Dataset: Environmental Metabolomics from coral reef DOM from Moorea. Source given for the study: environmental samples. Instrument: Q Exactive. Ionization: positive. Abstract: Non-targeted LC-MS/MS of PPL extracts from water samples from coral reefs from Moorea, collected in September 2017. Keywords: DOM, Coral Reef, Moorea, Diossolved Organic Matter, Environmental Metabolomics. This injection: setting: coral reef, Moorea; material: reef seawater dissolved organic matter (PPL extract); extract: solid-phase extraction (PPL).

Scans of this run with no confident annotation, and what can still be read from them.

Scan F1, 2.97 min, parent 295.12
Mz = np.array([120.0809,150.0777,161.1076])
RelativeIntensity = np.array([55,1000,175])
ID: Fragments with one fitting formula: 161.1076 C10H13N2+, 150.0777 C6H8N5+, 120.0809 C8H10N+. Formula: undetermined. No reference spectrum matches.

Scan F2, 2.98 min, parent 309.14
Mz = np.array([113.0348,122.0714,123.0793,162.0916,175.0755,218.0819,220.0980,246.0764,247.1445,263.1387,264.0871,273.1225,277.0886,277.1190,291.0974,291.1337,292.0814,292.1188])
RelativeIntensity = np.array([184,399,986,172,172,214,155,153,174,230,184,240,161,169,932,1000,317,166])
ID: Fragments with one fitting formula: 122.0714 C6H8N3+, 113.0348 C4H5N2O2+. Formula: undetermined. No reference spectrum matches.

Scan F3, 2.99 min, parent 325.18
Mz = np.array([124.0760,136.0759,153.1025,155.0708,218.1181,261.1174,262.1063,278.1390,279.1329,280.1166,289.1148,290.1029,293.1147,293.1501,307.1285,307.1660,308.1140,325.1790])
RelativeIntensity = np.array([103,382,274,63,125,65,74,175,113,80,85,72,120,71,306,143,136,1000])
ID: Fragments with one fitting formula: 155.0708 C8H11O3+, 153.1025 C8H13N2O+, 136.0759 C8H10NO+, 124.0760 C7H10NO+. Often a marker: 136.0759 (tyrosine immonium); isomers are possible. Formula: undetermined. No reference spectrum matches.

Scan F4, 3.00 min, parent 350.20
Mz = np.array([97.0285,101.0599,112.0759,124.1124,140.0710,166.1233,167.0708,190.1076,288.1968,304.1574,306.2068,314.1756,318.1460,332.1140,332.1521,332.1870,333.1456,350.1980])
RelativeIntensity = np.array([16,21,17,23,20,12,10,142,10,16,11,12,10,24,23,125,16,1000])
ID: Fragments with one fitting formula: 166.1233 C10H16NO+, 140.0710 C7H10NO2+, 124.1124 C8H14N+, 112.0759 C6H10NO+, 101.0599 C5H9O2+, 97.0285 C5H5O2+. Formula: undetermined. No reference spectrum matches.

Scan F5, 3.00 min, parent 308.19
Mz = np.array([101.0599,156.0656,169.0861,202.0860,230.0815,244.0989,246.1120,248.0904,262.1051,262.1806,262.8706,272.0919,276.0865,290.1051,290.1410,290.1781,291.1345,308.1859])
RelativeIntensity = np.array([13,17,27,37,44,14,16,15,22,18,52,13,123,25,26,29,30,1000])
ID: Fragments with one fitting formula: 101.0599 C5H9O2+. Formula: undetermined. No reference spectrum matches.

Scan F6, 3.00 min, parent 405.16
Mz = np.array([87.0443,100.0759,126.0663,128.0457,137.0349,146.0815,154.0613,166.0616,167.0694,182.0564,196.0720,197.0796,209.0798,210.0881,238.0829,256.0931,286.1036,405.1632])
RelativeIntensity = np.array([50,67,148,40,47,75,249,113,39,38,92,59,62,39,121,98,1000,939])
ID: Fragments with one fitting formula: 154.0613 C6H8N3O2+, 146.0815 C6H12NO3+, 126.0663 C5H8N3O+, 100.0759 C5H10NO+. Formula: undetermined. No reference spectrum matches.

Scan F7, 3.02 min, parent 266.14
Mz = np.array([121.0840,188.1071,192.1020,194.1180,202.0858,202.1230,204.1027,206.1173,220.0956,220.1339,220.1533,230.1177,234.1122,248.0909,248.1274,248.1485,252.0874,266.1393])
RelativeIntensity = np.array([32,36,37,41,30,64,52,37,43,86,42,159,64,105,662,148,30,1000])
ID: Formula: undetermined. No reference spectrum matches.

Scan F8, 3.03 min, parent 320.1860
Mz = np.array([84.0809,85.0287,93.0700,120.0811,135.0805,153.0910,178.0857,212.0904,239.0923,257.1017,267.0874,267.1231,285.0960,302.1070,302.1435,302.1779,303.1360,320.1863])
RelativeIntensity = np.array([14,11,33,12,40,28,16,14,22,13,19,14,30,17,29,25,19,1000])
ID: Fragments with one fitting formula: 135.0805 C9H11O+, 120.0811 C8H10N+, 93.0700 C7H9+, 85.0287 C4H5O2+, 84.0809 C5H10N+. Often a marker: 120.0811 (phenylalanine immonium), 84.0809 (lysine or pipecolate immonium); isomers are possible. Formula: undetermined. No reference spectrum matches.

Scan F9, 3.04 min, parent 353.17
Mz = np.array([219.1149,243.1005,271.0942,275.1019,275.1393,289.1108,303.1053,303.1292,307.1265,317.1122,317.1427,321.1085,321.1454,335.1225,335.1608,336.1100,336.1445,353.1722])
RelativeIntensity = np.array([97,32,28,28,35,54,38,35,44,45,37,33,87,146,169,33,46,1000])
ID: Formula: undetermined. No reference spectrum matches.

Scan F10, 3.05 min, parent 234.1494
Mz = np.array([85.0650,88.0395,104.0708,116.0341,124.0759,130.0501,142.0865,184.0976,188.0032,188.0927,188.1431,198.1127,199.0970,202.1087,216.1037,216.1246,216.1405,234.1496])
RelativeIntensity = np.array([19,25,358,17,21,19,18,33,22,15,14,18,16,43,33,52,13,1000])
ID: Fragments with one fitting formula: 124.0759 C7H10NO+, 104.0708 C4H10NO2+, 88.0395 C3H6NO2+, 85.0650 C5H9O+. Formula: undetermined. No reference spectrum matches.

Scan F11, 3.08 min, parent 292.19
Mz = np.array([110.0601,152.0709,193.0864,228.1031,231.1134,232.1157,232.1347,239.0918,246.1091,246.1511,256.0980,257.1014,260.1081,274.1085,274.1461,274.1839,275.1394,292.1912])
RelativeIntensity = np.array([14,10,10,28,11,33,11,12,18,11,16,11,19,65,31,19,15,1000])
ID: Fragments with one fitting formula: 152.0709 C8H10NO2+, 110.0601 C6H8NO+. Formula: undetermined. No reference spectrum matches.

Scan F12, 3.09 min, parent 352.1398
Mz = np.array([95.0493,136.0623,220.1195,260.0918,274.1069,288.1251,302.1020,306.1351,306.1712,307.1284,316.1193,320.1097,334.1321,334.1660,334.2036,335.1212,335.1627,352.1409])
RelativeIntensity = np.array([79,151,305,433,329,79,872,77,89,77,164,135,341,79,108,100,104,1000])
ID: Fragments with one fitting formula: 136.0623 C5H6N5+, 95.0493 C6H7O+. Often a marker: 136.0623 (protonated adenine); isomers are possible. Formula: undetermined. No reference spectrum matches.

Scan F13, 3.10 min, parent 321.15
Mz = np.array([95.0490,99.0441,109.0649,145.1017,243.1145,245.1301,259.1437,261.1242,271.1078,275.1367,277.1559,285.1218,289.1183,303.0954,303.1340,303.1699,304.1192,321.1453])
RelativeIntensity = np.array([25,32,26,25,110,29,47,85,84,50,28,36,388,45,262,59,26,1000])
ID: Fragments with one fitting formula: 145.1017 C11H13+, 109.0649 C7H9O+, 99.0441 C5H7O2+, 95.0490 C6H7O+. Formula: undetermined. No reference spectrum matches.

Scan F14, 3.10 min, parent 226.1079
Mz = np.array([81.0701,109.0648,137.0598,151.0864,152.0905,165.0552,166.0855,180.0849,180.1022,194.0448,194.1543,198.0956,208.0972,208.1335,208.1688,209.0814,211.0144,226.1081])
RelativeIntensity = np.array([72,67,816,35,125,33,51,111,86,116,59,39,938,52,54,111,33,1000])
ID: Fragments with one fitting formula: 137.0598 C8H9O2+, 109.0648 C7H9O+, 81.0701 C6H9+. Formula: undetermined. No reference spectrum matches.

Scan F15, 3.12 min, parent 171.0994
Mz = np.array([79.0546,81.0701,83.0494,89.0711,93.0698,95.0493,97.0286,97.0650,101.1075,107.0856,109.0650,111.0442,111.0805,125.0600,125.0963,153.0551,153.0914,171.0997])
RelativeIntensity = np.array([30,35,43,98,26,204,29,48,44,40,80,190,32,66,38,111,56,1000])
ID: Fragments with one fitting formula: 125.0600 C7H9O2+, 111.0442 C6H7O2+, 101.1075 C5H13N2+, 97.0650 C6H9O+, 97.0286 C5H5O2+, 95.0493 C6H7O+. Formula: undetermined. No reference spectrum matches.

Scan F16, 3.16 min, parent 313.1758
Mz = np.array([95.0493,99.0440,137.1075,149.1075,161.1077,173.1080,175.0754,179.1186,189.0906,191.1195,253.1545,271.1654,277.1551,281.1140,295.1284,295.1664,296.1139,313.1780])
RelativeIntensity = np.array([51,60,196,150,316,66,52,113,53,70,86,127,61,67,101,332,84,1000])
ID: Fragments with one fitting formula: 173.1080 C11H13N2+, 161.1077 C10H13N2+, 149.1075 C9H13N2+, 137.1075 C8H13N2+, 99.0440 C5H7O2+, 95.0493 C6H7O+. Formula: undetermined. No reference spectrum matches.

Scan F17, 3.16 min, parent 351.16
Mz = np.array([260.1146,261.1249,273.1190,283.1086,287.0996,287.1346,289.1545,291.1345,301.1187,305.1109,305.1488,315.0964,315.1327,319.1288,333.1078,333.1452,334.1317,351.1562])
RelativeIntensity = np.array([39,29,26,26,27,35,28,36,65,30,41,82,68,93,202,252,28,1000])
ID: Formula: undetermined. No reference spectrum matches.

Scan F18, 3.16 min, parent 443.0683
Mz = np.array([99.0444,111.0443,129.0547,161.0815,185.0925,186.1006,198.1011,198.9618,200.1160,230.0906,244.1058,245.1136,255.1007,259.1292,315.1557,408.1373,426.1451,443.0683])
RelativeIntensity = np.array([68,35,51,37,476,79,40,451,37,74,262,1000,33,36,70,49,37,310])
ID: Fragments with one fitting formula: 129.0547 C6H9O3+, 99.0444 C5H7O2+. Formula: undetermined. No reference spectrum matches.

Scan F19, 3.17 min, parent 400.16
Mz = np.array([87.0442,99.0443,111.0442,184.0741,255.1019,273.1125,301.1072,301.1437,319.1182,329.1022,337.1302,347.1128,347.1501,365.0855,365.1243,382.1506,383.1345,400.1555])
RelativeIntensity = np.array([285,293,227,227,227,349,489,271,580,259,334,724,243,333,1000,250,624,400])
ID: Fragments with one fitting formula: 111.0442 C6H7O2+, 99.0443 C5H7O2+, 87.0442 C4H7O2+. Formula: undetermined. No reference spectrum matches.

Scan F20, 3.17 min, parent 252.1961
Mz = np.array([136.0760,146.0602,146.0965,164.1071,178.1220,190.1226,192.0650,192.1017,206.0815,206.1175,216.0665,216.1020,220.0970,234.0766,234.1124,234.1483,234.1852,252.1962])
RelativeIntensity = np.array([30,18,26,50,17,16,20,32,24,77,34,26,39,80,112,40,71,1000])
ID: Fragments with one fitting formula: 164.1071 C10H14NO+, 136.0760 C8H10NO+. Often a marker: 136.0760 (tyrosine immonium); isomers are possible. Formula: undetermined. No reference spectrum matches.

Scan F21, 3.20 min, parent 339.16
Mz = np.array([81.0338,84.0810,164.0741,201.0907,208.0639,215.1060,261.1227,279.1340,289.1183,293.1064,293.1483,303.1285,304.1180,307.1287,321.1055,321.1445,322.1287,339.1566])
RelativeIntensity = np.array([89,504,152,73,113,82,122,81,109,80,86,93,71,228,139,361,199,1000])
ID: Probably not a sample metabolite as such: calcium adduct ion, CaC15H27N2O4+.

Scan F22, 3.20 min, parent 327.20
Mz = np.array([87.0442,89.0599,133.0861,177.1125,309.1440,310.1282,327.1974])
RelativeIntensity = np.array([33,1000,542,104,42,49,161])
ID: Fragments with one fitting formula: 133.0861 C6H13O3+, 89.0599 C4H9O2+. Often a marker: 133.0861 (polyethylene glycol unit), 89.0599 (polyethylene glycol unit); isomers are possible. Formula: undetermined. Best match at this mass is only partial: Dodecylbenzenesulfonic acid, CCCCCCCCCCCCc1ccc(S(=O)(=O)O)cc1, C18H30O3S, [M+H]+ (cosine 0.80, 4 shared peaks).

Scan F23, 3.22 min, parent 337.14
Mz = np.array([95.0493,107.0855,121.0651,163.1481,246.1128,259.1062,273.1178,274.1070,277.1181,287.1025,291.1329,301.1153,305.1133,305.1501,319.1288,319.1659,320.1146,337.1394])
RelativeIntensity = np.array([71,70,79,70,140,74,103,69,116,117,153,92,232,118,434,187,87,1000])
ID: Fragments with one fitting formula: 163.1481 C12H19+, 121.0651 C8H9O+, 107.0855 C8H11+, 95.0493 C6H7O+. Formula: undetermined. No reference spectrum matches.

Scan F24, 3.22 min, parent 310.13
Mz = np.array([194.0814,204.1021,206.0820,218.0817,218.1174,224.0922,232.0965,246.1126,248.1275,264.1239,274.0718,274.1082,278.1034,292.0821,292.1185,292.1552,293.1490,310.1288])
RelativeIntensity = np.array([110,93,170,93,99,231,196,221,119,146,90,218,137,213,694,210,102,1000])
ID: Formula: undetermined. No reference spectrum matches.

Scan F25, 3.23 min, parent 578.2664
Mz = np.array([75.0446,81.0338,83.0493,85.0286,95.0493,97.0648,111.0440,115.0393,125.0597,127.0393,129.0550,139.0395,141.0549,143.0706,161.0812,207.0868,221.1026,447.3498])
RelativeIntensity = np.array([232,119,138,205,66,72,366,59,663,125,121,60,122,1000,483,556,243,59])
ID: Fragments with one fitting formula: 161.0812 C7H13O4+, 143.0706 C7H11O3+, 141.0549 C7H9O3+, 139.0395 C7H7O3+, 129.0550 C6H9O3+, 127.0393 C6H7O3+, 125.0597 C7H9O2+, 115.0393 C5H7O3+, 111.0440 C6H7O2+, 97.0648 C6H9O+, 95.0493 C6H7O+, 85.0286 C4H5O2+, 83.0493 C5H7O+, 81.0338 C5H5O+, 75.0446 C3H7O2+. Formula: undetermined. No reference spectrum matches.
